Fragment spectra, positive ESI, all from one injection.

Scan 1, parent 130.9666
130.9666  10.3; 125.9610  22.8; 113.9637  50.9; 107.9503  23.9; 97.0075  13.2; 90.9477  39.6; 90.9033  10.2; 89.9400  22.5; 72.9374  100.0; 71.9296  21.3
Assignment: Reads as inorganic or metal-containing ion. Estimated probability 0.80. Retention 2.3 min.

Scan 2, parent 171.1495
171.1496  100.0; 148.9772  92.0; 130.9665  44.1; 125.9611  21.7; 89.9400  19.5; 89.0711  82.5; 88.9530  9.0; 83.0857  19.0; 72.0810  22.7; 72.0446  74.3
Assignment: Tentative composition C9H19N2O+. Estimated probability 0.86. Retention 2.2 min.
Assigned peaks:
- 171.1496 C9H19N2O+ (precursor)
- 89.0711 C3H9N2O+
- 83.0857 C6H11+
- 72.0810 C4H10N+
- 72.0446 C3H6NO+

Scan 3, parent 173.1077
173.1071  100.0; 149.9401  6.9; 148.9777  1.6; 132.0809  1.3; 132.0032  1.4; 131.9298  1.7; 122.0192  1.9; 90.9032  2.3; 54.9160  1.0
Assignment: Reads as inorganic or metal-containing ion. Estimated probability 0.80. Retention 2.3 min.

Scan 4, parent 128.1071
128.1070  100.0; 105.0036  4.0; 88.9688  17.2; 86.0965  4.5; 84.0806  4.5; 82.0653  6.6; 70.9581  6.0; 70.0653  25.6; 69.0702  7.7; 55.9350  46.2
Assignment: Tentative composition C7H14NO+. Retention 2.3 min.

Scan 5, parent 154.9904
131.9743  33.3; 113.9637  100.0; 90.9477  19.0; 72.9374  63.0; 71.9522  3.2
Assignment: Reads as inorganic or metal-containing ion. Estimated probability 0.80. Retention 2.2 min.

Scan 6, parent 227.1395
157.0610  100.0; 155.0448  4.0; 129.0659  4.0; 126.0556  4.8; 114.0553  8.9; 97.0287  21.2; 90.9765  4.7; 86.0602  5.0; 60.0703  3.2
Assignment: Tentatively pentobarbital, CCCC(C)C1(CC)C(=O)NC(=O)NC1=O (C11H18N2O3, [M+H]+). Estimated probability 0.61. Retention 2.3 min.
Possible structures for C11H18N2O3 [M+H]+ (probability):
- pentobarbital, CCCC(C)C1(CC)C(=O)NC(=O)NC1=O 61%
- Amobarbital, CCC1(CCC(C)C)C(=O)N=C(O)NC1=O 14%
- 5-ethyl-5-pentan-3-yl-1,3-diazinane-2,4,6-trione, CCC(CC)C1(CC)C(=O)NC(=O)NC1=O 8%
- other 17%
Assigned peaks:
- 157.0610 C6H9N2O3+
- 155.0448 C6H7N2O3+
- 126.0556 C6H8NO2+
- 114.0553 C5H8NO2+
- 97.0287 C5H5O2+
- 86.0602 C4H8NO+

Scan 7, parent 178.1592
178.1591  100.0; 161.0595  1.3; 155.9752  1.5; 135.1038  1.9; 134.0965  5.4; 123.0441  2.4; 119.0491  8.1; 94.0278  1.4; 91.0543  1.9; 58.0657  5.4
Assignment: Tentative composition C12H20N+. A better scan would help confirm this. Retention 2.3 min.

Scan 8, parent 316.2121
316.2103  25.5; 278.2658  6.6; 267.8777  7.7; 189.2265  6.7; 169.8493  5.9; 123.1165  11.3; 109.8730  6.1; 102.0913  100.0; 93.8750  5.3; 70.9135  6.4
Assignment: C16H30NO5+; most likely C16H29NO5 as [M+H]+. No structure assigned. A better scan would help confirm this. Estimated probability 0.83. Retention 2.1 min.
Assigned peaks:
- 316.2103 C16H30NO5+ (precursor)
- 123.1165 C9H15+
- 102.0913 C5H12NO+

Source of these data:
Source: Rattus
Mass spectrometer: Q Exactive
Preparation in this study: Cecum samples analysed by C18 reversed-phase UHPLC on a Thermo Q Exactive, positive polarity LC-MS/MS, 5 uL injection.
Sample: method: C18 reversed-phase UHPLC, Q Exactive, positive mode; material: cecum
Project: SEED - Rat Cecum
